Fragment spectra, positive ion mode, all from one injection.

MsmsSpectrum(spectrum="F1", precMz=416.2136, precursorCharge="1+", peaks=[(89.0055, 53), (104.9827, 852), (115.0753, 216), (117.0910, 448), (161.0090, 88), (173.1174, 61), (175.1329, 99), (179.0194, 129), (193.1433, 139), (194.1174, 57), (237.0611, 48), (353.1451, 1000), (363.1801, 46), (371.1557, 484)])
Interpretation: Precursor loses C2H7N to 371.1557. Low-mass fragments fit 173.1174 C9H17O3+, 117.0910 C6H13O2+, 115.0753 C6H11O2+. Formula candidates: C17H38NO6S2+ (86% of fragment height). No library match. RT 6.3 min.

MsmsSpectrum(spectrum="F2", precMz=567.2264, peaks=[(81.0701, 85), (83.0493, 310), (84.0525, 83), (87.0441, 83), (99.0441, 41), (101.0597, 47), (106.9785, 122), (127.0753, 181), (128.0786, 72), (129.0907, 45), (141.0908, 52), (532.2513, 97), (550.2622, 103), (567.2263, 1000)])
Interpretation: Low-mass fragments fit 141.0908 C8H13O2+, 129.0907 C7H13O2+, 127.0753 C7H11O2+, 101.0597 C5H9O2+, 99.0441 C5H7O2+, 87.0441 C4H7O2+, 83.0493 C5H7O+, 81.0701 C6H9+. Formula: undetermined. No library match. RT 6.7 min.

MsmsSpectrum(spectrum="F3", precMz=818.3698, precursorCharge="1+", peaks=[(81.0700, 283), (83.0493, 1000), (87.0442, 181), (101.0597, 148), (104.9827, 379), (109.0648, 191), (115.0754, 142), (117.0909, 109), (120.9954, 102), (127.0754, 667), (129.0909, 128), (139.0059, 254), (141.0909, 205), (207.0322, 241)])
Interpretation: Low-mass fragments fit 141.0909 C8H13O2+, 129.0909 C7H13O2+, 127.0754 C7H11O2+, 117.0909 C6H13O2+, 115.0754 C6H11O2+, 109.0648 C7H9O+, 101.0597 C5H9O2+, 87.0442 C4H7O2+, 83.0493 C5H7O+, 81.0700 C6H9+. Formula: undetermined. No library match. RT 6.8 min.

MsmsSpectrum(spectrum="F4", precMz=442.2780, peaks=[(99.0805, 48, "C6H11O+"), (101.0961, 43, "C6H13O+"), (115.0754, 137, "C6H11O2+"), (117.0910, 1000, "C6H13O2+"), (175.1329, 479, "C9H19O3+"), (233.1748, 144, "C12H25O4+"), (251.1853, 44, "C12H27O5+"), (425.3110, 108), (442.2777, 315, "precursor")])
Interpretation: C21H41NNaO7+; most likely C21H41NO7 as [M+Na]+. No structure assigned. Another ion of the same compound would help confirm this. (p = 0.78). RT 7.0 min.

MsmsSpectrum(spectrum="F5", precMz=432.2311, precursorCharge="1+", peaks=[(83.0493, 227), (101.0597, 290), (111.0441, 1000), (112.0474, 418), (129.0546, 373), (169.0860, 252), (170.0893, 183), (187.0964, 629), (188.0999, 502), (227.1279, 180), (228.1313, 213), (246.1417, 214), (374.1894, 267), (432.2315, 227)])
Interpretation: Low-mass fragments fit 169.0860 C9H13O3+, 129.0546 C6H9O3+, 111.0441 C6H7O2+, 101.0597 C5H9O2+, 83.0493 C5H7O+. Formula: undetermined. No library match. RT 7.3 min.

MsmsSpectrum(spectrum="F6", precMz=429.2460, peaks=[(89.0056, 21), (97.0649, 14, "C6H9O+"), (104.9828, 202, "C2HO5+"), (115.0754, 52, "C6H11O2+"), (117.0910, 175, "C6H13O2+"), (145.0143, 12), (161.0089, 30, "C5H5O6+"), (163.0247, 16), (175.1329, 35, "C9H19O3+"), (179.0195, 26, "C5H7O7+"), (237.0620, 13), (251.1851, 12, "C12H27O5+"), (411.1849, 35), (429.2459, 1000, "precursor")])
Interpretation: C20H38NaO8+; most likely C20H38O8 as [M+Na]+. No structure assigned. Another ion of the same compound would help confirm this. (p = 0.78). RT 7.5 min.

MsmsSpectrum(spectrum="F7", precMz=424.2909, precursorCharge="1+", peaks=[(75.0443, 671, "C3H7O2+"), (95.0856, 110, "C7H11+"), (97.0648, 154, "C6H9O+"), (99.0805, 188, "C6H11O+"), (113.0598, 151, "C6H9O2+"), (115.0755, 437, "C6H11O2+"), (117.0911, 340, "C6H13O2+"), (125.0962, 152, "C8H13O+"), (133.0860, 1000, "C6H13O3+"), (173.1173, 254, "C9H17O3+"), (191.1278, 383, "C9H19O4+"), (199.1329, 156, "C11H19O3+"), (249.1695, 243, "C12H25O5+"), (273.1696, 212)])
Interpretation: C20H42NO8+; most likely C20H38O8 as [M+NH4]+. No structure assigned. (p = 0.86). RT 7.5 min.

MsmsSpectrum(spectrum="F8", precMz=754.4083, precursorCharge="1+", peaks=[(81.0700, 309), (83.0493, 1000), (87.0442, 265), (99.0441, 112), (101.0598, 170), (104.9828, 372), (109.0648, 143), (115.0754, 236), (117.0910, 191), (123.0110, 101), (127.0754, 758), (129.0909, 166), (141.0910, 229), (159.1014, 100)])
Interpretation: Low-mass fragments fit 159.1014 C8H15O3+, 141.0910 C8H13O2+, 129.0909 C7H13O2+, 127.0754 C7H11O2+, 117.0910 C6H13O2+, 115.0754 C6H11O2+, 109.0648 C7H9O+, 101.0598 C5H9O2+, 99.0441 C5H7O2+, 87.0442 C4H7O2+, 83.0493 C5H7O+, 81.0700 C6H9+. Formula candidates: C45H60N3O3S2+ (100% of fragment height). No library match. RT 7.5 min.

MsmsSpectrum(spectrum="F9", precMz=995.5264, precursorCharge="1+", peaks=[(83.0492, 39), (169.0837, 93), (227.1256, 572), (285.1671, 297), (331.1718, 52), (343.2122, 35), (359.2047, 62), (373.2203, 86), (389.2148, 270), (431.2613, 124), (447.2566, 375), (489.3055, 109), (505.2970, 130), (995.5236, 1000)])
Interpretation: Low-mass fragments fit 83.0492 C5H7O+. Formula: undetermined. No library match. RT 7.6 min.

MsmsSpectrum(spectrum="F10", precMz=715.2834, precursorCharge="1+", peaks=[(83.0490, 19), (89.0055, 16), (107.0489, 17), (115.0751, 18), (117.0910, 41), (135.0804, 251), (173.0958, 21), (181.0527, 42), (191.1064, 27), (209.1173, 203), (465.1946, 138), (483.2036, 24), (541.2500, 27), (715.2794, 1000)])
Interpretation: Low-mass fragments fit 135.0804 C9H11O+, 117.0910 C6H13O2+, 115.0751 C6H11O2+, 107.0489 C7H7O+, 83.0490 C5H7O+. Formula candidates: C34H51O12S2+ (97% of fragment height). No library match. RT 7.6 min.

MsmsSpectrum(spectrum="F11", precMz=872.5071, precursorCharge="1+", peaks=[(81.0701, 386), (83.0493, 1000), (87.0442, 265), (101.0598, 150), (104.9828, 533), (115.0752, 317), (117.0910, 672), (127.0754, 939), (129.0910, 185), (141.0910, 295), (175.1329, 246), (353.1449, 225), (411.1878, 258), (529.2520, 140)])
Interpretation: Low-mass fragments fit 141.0910 C8H13O2+, 129.0910 C7H13O2+, 127.0754 C7H11O2+, 117.0910 C6H13O2+, 115.0752 C6H11O2+, 101.0598 C5H9O2+, 87.0442 C4H7O2+, 83.0493 C5H7O+, 81.0701 C6H9+. Formula: undetermined. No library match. RT 8.0 min.

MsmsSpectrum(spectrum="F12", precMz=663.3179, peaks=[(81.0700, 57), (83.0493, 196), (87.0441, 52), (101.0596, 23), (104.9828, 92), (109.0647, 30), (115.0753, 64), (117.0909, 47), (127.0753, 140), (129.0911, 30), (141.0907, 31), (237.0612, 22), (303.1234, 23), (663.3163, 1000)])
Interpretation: Low-mass fragments fit 141.0907 C8H13O2+, 129.0911 C7H13O2+, 127.0753 C7H11O2+, 117.0909 C6H13O2+, 115.0753 C6H11O2+, 109.0647 C7H9O+, 101.0596 C5H9O2+, 87.0441 C4H7O2+, 83.0493 C5H7O+, 81.0700 C6H9+. Formula: undetermined. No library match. RT 8.4 min.

MsmsSpectrum(spectrum="F13", precMz=261.1235, precursorCharge="1+", peaks=[(93.0699, 30), (120.0809, 30), (145.1011, 34), (148.0756, 86, "C9H10NO+"), (161.1073, 171, "C10H13N2+"), (188.0941, 108, "C11H12N2O+•"), (189.1021, 1000, "C11H13N2O+ (C3H4O2 lost)"), (215.1429, 37), (217.1338, 316, "C13H17N2O+ (CO2 lost)"), (219.1880, 36), (220.1906, 188), (233.0922, 47, "C12H13N2O3+ (C2H4 lost)"), (243.1373, 59), (261.1236, 895, "precursor")])
Interpretation: C14H17N2O3+; most likely C14H16N2O3 as [M+H]+. No structure assigned. (p = 0.89). RT 8.5 min.

MsmsSpectrum(spectrum="F14", precMz=280.2749, precursorCharge="1+", peaks=[(83.0856, 33, "C6H11+"), (99.0917, 34, "C5H11N2+"), (125.1073, 209, "C7H13N2+"), (198.1973, 7), (207.1856, 49, "C13H23N2+ (C4H11N lost)"), (245.1558, 7), (263.1646, 13), (280.2748, 1000, "precursor")])
Interpretation: Best ion formula, uncertain: C17H34N3+. (p = 0.81). RT 8.7 min.

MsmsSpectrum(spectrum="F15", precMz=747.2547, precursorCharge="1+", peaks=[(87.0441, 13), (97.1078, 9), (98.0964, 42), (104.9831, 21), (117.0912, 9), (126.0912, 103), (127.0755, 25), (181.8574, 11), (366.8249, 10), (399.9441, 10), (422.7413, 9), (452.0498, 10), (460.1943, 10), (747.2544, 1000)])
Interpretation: Low-mass fragments fit 127.0755 C7H11O2+, 126.0912 C7H12NO+, 117.0912 C6H13O2+, 98.0964 C6H12N+, 87.0441 C4H7O2+. Formula: undetermined. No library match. RT 8.8 min.

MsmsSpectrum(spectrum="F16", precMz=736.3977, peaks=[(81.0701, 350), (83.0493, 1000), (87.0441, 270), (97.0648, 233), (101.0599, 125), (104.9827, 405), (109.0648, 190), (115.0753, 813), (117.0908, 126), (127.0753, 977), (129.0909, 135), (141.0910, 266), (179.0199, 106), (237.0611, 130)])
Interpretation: Formula candidates: C45H58N3O2S2+ (97% of fragment height). Top candidate: [M+H]+ of C45H57N3O2S2. Under C45H58N3O2S2+: main product ions: 179.0199 C6H11O2S2+, 141.0910 C8H13O2+, 129.0909 C7H13O2+, 127.0753 C7H11O2+, 117.0908 C6H13O2+, 115.0753 C6H11O2+, 109.0648 C7H9O+, 104.9827 C3H5S2+, 101.0599 C5H9O2+, 97.0648 C6H9O+, 87.0441 C4H7O2+, 83.0493 C5H7O+, 81.0701 C6H9+. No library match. RT 8.8 min.

MsmsSpectrum(spectrum="F17", precMz=408.2960, precursorCharge="1+", peaks=[(75.0443, 905, "C3H7O2+"), (81.0700, 99, "C6H9+"), (97.0647, 213, "C6H9O+"), (99.0804, 205, "C6H11O+"), (113.0596, 198, "C6H9O2+"), (115.0753, 488, "C6H11O2+"), (117.0909, 306, "C6H13O2+"), (133.0858, 1000, "C6H13O3+"), (173.1172, 450, "C9H17O3+"), (191.1275, 500, "C9H19O4+"), (241.1797, 310), (257.1746, 220), (315.2169, 114, "C17H31O5+ (C3H11NO2 lost)"), (373.2581, 256, "C20H37O6+ (H2O + NH3 lost)")])
Interpretation: C20H42NO7+; most likely C20H38O7 as [M+NH4]+. No structure assigned. (p = 0.82). RT 8.9 min.

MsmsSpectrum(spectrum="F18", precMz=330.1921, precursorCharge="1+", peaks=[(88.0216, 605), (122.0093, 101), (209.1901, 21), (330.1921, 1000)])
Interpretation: Formula candidates: C17H32NOS2+ (100% of fragment height). Top candidate: [M+H]+ of C17H31NOS2. Under C17H32NOS2+: main product ions: 122.0093 C3H8NS2+, 88.0216 C3H6NS+. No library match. RT 9.1 min.

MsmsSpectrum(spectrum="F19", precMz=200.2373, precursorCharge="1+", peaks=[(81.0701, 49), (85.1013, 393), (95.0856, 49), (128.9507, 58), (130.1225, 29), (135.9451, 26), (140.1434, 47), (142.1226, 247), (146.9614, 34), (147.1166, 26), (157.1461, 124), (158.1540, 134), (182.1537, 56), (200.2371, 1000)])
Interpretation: Best ion formula, uncertain: C13H30N+. RT 9.3 min.

MsmsSpectrum(spectrum="F20", precMz=554.3903, peaks=[(75.0443, 145, "C3H7O2+"), (81.0701, 162, "C6H9+"), (84.0809, 172), (102.0914, 669), (107.0856, 147, "C8H11+"), (115.0754, 381, "C6H11O2+"), (117.0910, 994, "C6H13O2+"), (133.0860, 211, "C6H13O3+"), (173.0958, 181, "C12H13O+"), (173.1175, 137, "C9H17O3+"), (175.1329, 381, "C9H19O3+"), (213.1487, 146, "C12H21O3+"), (370.2382, 145), (484.3058, 1000)])
Interpretation: Composition C27H56NO10+; not identified further. (p = 0.91). RT 9.3 min.

MsmsSpectrum(spectrum="F21", precMz=466.3379, precursorCharge="1+", peaks=[(75.0443, 355, "C3H7O2+"), (97.0648, 116, "C6H9O+"), (99.0804, 91, "C6H11O+"), (113.0596, 100, "C6H9O2+"), (115.0753, 443, "C6H11O2+"), (117.0909, 1000, "C6H13O2+"), (133.0858, 538, "C6H13O3+"), (173.1172, 133, "C9H17O3+"), (175.1328, 220, "C9H19O3+"), (191.1276, 156, "C9H19O4+"), (241.1797, 200, "C14H25O3+"), (249.1696, 255, "C12H25O5+"), (315.2168, 120), (449.3095, 65, "C23H45O8+ (NH3 lost)")])
Interpretation: C23H48NO8+; most likely C23H44O8 as [M+NH4]+. No structure assigned. (p = 0.80). RT 9.4 min.

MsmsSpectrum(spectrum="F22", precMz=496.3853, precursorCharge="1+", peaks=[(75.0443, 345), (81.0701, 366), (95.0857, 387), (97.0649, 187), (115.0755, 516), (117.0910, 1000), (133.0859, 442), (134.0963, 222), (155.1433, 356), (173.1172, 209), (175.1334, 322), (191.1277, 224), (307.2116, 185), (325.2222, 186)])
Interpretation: Formula candidates: C25H54NO8+ (100% of fragment height). Under C25H54NO8+: fragments: 325.2222 C15H33O7+, 307.2116 C15H31O6+, 191.1277 C9H19O4+, 175.1334 C9H19O3+, 173.1172 C9H17O3+, 155.1433 C10H19O+, 133.0859 C6H13O3+, 117.0910 C6H13O2+, 115.0755 C6H11O2+, 97.0649 C6H9O+, 95.0857 C7H11+, 81.0701 C6H9+, 75.0443 C3H7O2+. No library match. RT 9.6 min.

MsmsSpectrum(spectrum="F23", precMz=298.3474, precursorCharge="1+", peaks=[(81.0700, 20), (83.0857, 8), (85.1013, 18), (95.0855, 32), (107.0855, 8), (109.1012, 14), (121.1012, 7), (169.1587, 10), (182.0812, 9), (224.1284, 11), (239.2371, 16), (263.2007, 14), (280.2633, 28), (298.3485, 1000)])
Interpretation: Best ion formula, uncertain: C20H44N+. RT 9.7 min.

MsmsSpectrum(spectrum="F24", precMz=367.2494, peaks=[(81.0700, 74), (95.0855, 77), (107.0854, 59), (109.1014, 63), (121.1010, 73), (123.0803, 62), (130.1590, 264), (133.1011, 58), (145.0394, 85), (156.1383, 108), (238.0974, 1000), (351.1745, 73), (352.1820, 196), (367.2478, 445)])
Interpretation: Low-mass fragments fit 156.1383 C9H18NO+, 133.1011 C10H13+, 130.1590 C8H20N+, 123.0803 C8H11O+, 121.1010 C9H13+, 109.1014 C8H13+, 107.0854 C8H11+, 95.0855 C7H11+, 81.0700 C6H9+. Formula candidates: C22H31N4O+ (81% of fragment height). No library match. RT 9.9 min.

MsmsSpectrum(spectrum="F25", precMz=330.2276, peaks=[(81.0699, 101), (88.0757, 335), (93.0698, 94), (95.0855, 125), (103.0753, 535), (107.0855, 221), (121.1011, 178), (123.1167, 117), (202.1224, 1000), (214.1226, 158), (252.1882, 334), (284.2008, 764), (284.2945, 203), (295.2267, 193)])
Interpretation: Best ion formula, uncertain: C17H32NO5+. RT 10.0 min.

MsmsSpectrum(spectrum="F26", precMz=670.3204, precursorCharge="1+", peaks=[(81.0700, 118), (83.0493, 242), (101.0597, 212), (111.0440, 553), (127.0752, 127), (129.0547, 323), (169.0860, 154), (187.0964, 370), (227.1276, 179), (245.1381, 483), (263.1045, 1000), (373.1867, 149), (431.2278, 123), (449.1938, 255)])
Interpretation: Low-mass fragments fit 129.0547 C6H9O3+, 127.0752 C7H11O2+, 111.0440 C6H7O2+, 101.0597 C5H9O2+, 83.0493 C5H7O+, 81.0700 C6H9+. Formula candidates: C29H53NO14P+ (97% of fragment height); C34H49NNaO11+ (97% of fragment height). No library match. RT 10.1 min.

MsmsSpectrum(spectrum="F27", precMz=297.2427, peaks=[(81.0700, 946, "C6H9+"), (82.0733, 395), (95.0855, 631, "C7H11+"), (109.1011, 527, "C8H13+"), (121.1011, 572, "C9H13+"), (122.1044, 399), (123.1167, 430, "C9H15+"), (124.1202, 303), (141.1272, 1000, "C9H17O+"), (142.1307, 925), (183.1379, 430, "C11H19O2+"), (184.1413, 547), (262.2245, 440), (280.2351, 811)])
Interpretation: C18H33O3+; most likely C18H32O3 as [M+H]+. No structure assigned. (p = 0.78). RT 10.3 min.

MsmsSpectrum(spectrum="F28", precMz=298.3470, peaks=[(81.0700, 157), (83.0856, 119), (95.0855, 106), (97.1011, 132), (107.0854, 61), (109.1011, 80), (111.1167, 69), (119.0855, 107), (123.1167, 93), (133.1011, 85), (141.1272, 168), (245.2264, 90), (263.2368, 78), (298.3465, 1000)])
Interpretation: Best ion formula, uncertain: C20H44N+. RT 10.5 min.

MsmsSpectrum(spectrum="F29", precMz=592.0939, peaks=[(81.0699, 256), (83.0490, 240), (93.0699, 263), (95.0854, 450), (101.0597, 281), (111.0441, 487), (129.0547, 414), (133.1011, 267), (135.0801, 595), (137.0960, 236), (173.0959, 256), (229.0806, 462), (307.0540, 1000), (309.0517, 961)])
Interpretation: Low-mass fragments fit 137.0960 C9H13O+, 135.0801 C9H11O+, 133.1011 C10H13+, 129.0547 C6H9O3+, 111.0441 C6H7O2+, 101.0597 C5H9O2+, 95.0854 C7H11+, 93.0699 C7H9+, 83.0490 C5H7O+, 81.0699 C6H9+. Formula: undetermined. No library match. RT 10.5 min.

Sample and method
Source given for the study: environmental samples
MS platform: Q Exactive
Preparation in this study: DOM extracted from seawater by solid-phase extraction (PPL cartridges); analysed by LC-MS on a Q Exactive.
Extract: solid-phase extraction (PPL)
Setting: coral reef
Method: Q Exactive LC-MS
Material: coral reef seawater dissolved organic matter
Project: DOM - Curacao Coral Reef
